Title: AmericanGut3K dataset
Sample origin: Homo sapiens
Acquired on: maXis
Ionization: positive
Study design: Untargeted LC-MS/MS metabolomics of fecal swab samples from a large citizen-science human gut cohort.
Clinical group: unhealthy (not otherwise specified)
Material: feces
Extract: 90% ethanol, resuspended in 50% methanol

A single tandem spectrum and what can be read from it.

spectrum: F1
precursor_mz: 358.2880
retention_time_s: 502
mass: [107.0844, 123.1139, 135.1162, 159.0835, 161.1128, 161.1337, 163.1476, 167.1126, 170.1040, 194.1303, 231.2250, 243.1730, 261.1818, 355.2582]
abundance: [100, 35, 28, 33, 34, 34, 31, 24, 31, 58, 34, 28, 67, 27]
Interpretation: Small ions: 135.1162 C10H15+.
